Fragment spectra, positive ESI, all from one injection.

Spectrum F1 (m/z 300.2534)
81.069;10 <C6H9+>
85.064;15 <C5H9O+>
91.054;3
95.086;9 <C7H11+>
99.081;3
100.076;4
119.086;3
121.101;3
123.117;4
147.117;19 <C11H15+>
149.133;2
165.128;16 <C11H17O+>
183.138;22 <C11H19O2+>
184.170;6 <C11H22NO+>
200.165;100 <C11H22NO2+>
201.149;14 <C11H21O3+ (loss of C6H13N)>
202.180;3
282.279;31
-> Tentative composition C17H34NO3+. tR 577 s.

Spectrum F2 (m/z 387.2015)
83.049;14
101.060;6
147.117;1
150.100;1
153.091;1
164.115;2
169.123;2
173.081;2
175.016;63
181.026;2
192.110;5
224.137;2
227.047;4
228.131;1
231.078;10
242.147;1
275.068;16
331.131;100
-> The ion is C19H31O8+. This ion alone may not settle the call. Much of the strong signal is not assigned to this ion. tR 578 s.

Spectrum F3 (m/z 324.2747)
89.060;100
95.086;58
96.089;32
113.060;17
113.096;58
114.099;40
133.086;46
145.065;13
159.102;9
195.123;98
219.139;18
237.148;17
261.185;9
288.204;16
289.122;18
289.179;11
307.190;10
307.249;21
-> Neutral losses: NH3 to 307.249. Fragments with one fitting formula: 113.096 C7H13O+, 113.060 C6H9O2+, 95.086 C7H11+, 89.060 C4H9O2+. Formula: undetermined. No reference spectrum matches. tR 579 s.

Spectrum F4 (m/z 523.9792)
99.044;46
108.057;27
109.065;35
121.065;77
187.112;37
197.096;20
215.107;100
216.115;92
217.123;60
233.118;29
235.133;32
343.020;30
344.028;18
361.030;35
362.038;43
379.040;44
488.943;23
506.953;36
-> Neutral losses: NH3 to 506.953, H2O + NH3 to 488.943. Fragments with one fitting formula: 121.065 C8H9O+, 109.065 C7H9O+, 99.044 C5H7O2+. Candidate ion formulas, none certain: C16H19BrN3O8S2+ (100% of fragment height). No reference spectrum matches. tR 579 s.

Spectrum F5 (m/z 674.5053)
81.070;3
87.044;4 <C4H7O2+>
89.060;11 <C4H9O2+ from *COC(C)CO>
91.893;2
97.065;4 <C6H9O+>
99.044;4
99.080;6 <C6H11O+>
101.096;8 <C6H13O+>
115.076;30 <C6H11O2+>
117.091;100 <C6H13O2+>
133.086;5 <C6H13O3+>
157.123;3
175.133;46 <C9H19O3+>
233.175;19 <C12H25O4+>
291.217;3
404.719;2
407.297;2
474.918;2
-> [M+NH4]+ of C33H68O12, probably PPG (11), CC(O)COC(C)COC(C)COC(C)COC(C)COC(C)COC(C)COC(C)COC(C)COC(C)COC(C)CO. tR 579 s.
Possible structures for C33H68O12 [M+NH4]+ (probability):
- PPG (11), CC(O)COC(C)COC(C)COC(C)COC(C)COC(C)COC(C)COC(C)COC(C)COC(C)COC(C)CO: 70%
- something else: 30%

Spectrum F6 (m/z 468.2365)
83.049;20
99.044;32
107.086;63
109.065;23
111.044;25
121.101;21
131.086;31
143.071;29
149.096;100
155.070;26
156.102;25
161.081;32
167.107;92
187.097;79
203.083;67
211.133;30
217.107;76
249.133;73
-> Candidate ion formulas, none certain: C20H39NO9P+ (100% of fragment height). Assuming C20H39NO9P+: peaks explained: 249.133 C11H21O6+, 217.107 C10H17O5+, 211.133 C12H19O3+, 203.083 C9H16O3P+, 187.097 C9H15O4+, 167.107 C10H15O2+, 161.081 C7H13O4+, 156.102 C8H14NO2+, 155.070 C8H11O3+, 149.096 C10H13O+, 143.071 C7H11O3+, 131.086 C10H11+, 121.101 C9H13+, 111.044 C6H7O2+, 109.065 C7H9O+, 107.086 C8H11+, 99.044 C5H7O2+, 83.049 C5H7O+. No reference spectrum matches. tR 580 s.

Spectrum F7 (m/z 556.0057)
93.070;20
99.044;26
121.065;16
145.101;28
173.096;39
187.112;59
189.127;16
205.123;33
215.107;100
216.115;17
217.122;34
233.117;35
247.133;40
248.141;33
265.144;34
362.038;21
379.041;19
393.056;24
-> Fragments with one fitting formula: 145.101 C11H13+, 121.065 C8H9O+, 99.044 C5H7O2+, 93.070 C7H9+. Formula: undetermined. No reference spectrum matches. tR 581 s.

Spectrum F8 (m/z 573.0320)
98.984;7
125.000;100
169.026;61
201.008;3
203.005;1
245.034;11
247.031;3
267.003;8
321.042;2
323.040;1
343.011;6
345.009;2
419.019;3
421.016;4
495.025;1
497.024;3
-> Tentative composition C16H33Cl4O9P2+. What was isolated is the M+2 isotope of that ion. tR 583 s.

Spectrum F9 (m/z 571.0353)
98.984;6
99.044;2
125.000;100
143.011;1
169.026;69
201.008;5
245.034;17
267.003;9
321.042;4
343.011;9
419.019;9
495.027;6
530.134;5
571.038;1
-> Ion C16H33Cl4O9P2+, likely [M+H]+ of C16H32Cl4O9P2; structure open. Likely class: Organic phosphoric acids and derivatives. tR 584 s.
Possible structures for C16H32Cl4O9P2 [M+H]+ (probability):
- CC(Cl)COP(=O)(OCCOCCOP(=O)(OCC(C)Cl)OCC(C)Cl)OCC(C)Cl: 22%
- CC(CCl)OP(=O)(OCCOCCOP(=O)(OC(C)CCl)OC(C)CCl)OC(C)CCl: 19%
- O=P(OCCCCl)(OCCCCl)OCCOCCOP(=O)(OCCCCl)OCCCCl: 4%
- something else: 55%

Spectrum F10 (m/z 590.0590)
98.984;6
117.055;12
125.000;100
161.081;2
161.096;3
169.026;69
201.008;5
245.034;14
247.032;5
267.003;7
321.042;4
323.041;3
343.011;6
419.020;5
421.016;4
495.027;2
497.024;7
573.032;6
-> Tentative composition C16H36Cl4NO9P2+. What was isolated is the M+2 isotope of that ion. tR 584 s.

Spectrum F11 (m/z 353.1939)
81.070;8 <C6H9+>
83.086;18 <C6H11+>
93.070;10 <C7H9+>
95.086;11 <C7H11+>
105.070;8 <C8H9+>
107.086;12 <C8H11+>
119.086;9 <C9H11+>
121.101;12 <C9H13+>
133.101;10 <C10H13+>
149.096;8 <C10H13O+>
153.091;10 <C9H13O2+>
185.154;43 <C11H21O2+>
186.157;76
217.122;9 <C14H17O2+>
235.133;8 <C14H19O3+>
253.143;10 <C14H21O4+>
293.174;14 <C17H25O4+ (loss of H5NaO2)>
353.194;100 <C17H30NaO6+ (precursor)>
-> Ion C17H30NaO6+, likely [M+Na]+ of C17H30O6; structure open. This ion alone may not settle the call. tR 586 s.

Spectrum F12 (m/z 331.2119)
83.086;19 <C6H11+>
93.070;14 <C7H9+>
95.085;17 <C7H11+>
98.984;100
109.101;14 <C8H13+>
111.044;18 <C6H7O2+>
111.080;16 <C7H11O+>
115.075;12 <C6H11O2+>
139.075;44 <C8H11O2+>
143.070;12 <C7H11O3+>
153.091;14 <C9H13O2+>
155.107;19 <C9H15O2+>
167.070;37 <C9H11O3+>
173.117;12 <C9H17O3+>
199.097;30 <C10H15O4+>
213.112;15 <C11H17O4+>
214.116;25
313.179;15
-> Ion C17H31O6+, likely [M+H]+ of C17H30O6; structure open. This scan alone may not settle the call. tR 586 s.

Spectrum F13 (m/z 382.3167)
95.086;12 <C7H11+>
107.086;61 <C8H11+>
109.065;15 <C7H9O+>
109.101;12 <C8H13+>
115.112;40 <C7H15O+>
117.091;38 <C6H13O2+>
121.101;17 <C9H13+>
125.096;12 <C8H13O+>
131.086;26 <C10H11+>
143.106;16 <C8H15O2+>
149.096;64 <C10H13O+>
159.117;13 <C12H15+>
163.133;23 <C8H19O3+>
167.107;57 <C10H15O2+>
173.154;100 <C10H21O2+>
203.084;49
347.259;16
365.296;28
-> Tentative composition C19H44NO6+. tR 588 s.

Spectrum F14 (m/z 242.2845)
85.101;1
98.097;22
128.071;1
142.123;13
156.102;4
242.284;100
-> The ion is C16H36N+. tR 588 s.

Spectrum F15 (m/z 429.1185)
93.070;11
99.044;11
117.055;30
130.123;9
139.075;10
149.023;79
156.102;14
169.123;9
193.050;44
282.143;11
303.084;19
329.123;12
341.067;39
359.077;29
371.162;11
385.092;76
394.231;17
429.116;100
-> Fragments with one fitting formula: 169.123 C10H17O2+, 156.102 C8H14NO2+, 117.055 C5H9O3+, 99.044 C5H7O2+, 93.070 C7H9+. Formula: undetermined. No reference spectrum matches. tR 588 s.

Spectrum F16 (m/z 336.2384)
89.060;12 <C4H9O2+>
95.086;9 <C7H11+>
111.080;12 <C7H11O+>
125.060;21 <C7H9O2+>
129.018;25 <C5H5O4+>
129.091;12 <C7H13O2+>
143.034;7 <C6H7O4+>
143.070;27 <C7H11O3+>
145.122;11 <C8H17O2+>
157.086;11 <C8H13O3+>
161.060;9 <C10H9O2+>
169.086;20 <C9H13O3+>
175.097;11 <C8H15O4+>
185.081;15
201.112;100
231.123;9
273.187;8
319.227;9
-> Ion C16H34NO6+, likely [M+NH4]+ of C16H30O6; structure open. This scan alone may not settle the call. tR 590 s.
Possible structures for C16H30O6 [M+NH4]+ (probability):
- bis(2-methoxyethyl) decanedioate, COCCOC(=O)CCCCCCCCC(=O)OCCOC: 28%
- something else: 72%

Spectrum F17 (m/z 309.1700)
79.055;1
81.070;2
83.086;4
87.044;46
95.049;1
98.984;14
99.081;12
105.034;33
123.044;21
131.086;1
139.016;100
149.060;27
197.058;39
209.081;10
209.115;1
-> Tentative composition C17H25O5+. This ion alone may not settle the call. Much of the strong signal is not assigned to this ion. tR 593 s.

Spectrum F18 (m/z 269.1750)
83.086;15 <C6H11+>
93.070;8 <C7H9+>
95.086;12 <C7H11+>
109.101;24 <C8H13+>
115.054;9 <C9H7+>
135.081;10 <C9H11O+>
137.096;14 <C9H13O+>
139.076;13 <C8H11O2+>
139.112;41 <C9H15O+>
149.133;12 <C11H17+>
151.148;10 <C11H19+>
167.143;8 <C11H19O+>
191.143;9 <C13H19O+ (loss of C2H6O3)>
193.102;10
195.138;100 <C12H19O2+ (loss of C3H6O2)>
237.091;12
252.097;10
269.175;13 <C15H25O4+ (precursor)>
-> Ion C15H25O4+, likely [M+H]+ of C15H24O4; structure open. tR 594 s.

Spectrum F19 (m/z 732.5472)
75.044;2
81.070;2
87.044;4
89.060;2
97.065;4 <C6H9O+>
99.081;7 <C6H11O+>
101.096;5 <C6H13O+>
115.075;20 <C6H11O2+>
117.091;100 <C6H13O2+>
133.086;4 <C6H13O3+>
157.122;2
159.138;2
175.133;33 <C9H19O3+>
233.175;15 <C12H25O4+>
291.218;4 <C15H31O5+>
349.260;2
370.423;2
662.742;2
-> [M+NH4]+ of C36H74O13, probably PPG (12), CC(O)COC(C)COC(C)COC(C)COC(C)COC(C)COC(C)COC(C)COC(C)COC(C)COC(C)COC(C)CO. tR 595 s.
Possible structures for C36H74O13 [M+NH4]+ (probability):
- PPG (12), CC(O)COC(C)COC(C)COC(C)COC(C)COC(C)COC(C)COC(C)COC(C)COC(C)COC(C)COC(C)CO: 89%
- something else: 11%

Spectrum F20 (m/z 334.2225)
83.086;2
87.044;4
89.060;100 <C4H9O2+>
101.096;3
107.070;1
111.081;2
113.060;60 <C6H9O2+>
129.091;3
143.071;1
145.122;92 <C8H17O2+>
155.107;2
157.123;1
175.097;1
189.112;2
199.097;35
317.193;3
-> Ion C16H32NO6+, likely [M+NH4]+ of C16H28O6; structure open. tR 597 s.

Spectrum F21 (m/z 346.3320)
83.086;10 <C6H11+>
88.076;9 <C4H10NO+>
89.060;9
93.070;5 <C7H9+>
95.086;10 <C7H11+>
99.081;6 <C6H11O+>
107.086;5 <C8H11+>
109.101;6 <C8H13+>
121.101;6 <C9H13+>
122.081;5 <C4H12NO3+>
129.091;17 <C7H13O2+>
135.117;7 <C10H15+>
145.123;6 <C8H17O2+>
151.076;7
153.128;6 <C10H17O+>
298.311;30 <C19H40NO+ (loss of CH4O2)>
329.215;31
346.332;100 <C20H44NO3+ (precursor)>
-> Tentative composition C20H44NO3+. tR 598 s.

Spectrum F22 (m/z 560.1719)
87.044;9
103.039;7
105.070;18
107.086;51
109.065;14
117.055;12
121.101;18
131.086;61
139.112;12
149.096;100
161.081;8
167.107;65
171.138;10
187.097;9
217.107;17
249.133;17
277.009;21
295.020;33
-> Fragments with one fitting formula: 171.138 C10H19O2+, 149.096 C10H13O+, 131.086 C10H11+, 121.101 C9H13+, 117.055 C5H9O3+, 109.065 C7H9O+, 107.086 C8H11+, 105.070 C8H9+, 103.039 C4H7O3+, 87.044 C4H7O2+. Candidate ion formulas, none certain: C22H30N3O14+ (100% of fragment height). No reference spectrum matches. tR 600 s.

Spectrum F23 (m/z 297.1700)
81.070;10 <C6H9+>
83.086;13 <C6H11+>
93.070;24 <C7H9+>
95.049;12 <C6H7O+>
95.086;11 <C7H11+>
103.039;29 <C4H7O3+>
107.086;8 <C8H11+>
109.101;11 <C8H13+>
121.065;100 <C8H9O+>
131.107;15 <C7H15O2+>
133.101;8 <C10H13+>
139.076;13 <C8H11O2+>
151.112;8 <C10H15O+>
179.107;12 <C11H15O2+>
197.117;14 <C11H17O3+>
209.060;11
213.103;14
237.091;75
-> Tentative composition C16H25O5+. tR 601 s.

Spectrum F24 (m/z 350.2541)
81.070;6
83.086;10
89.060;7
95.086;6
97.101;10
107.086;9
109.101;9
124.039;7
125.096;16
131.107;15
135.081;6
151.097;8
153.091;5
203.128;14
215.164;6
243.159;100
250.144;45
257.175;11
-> Ion C17H36NO6+, likely [M+NH4]+ of C17H32O6; structure open. Much of the strong signal is not assigned to this ion. tR 602 s.

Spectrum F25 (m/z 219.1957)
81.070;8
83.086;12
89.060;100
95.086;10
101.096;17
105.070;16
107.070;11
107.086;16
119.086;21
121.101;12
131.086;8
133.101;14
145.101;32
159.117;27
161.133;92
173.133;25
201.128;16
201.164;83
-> Ion C12H27O3+, likely [M+H]+ of C12H26O3; structure open. tR 602 s.

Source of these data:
Source given for the study: environmental samples
MS platform: Q Exactive
This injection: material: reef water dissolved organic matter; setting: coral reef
Title: Moorea2021 Diel PearlJam Recharge
Accession: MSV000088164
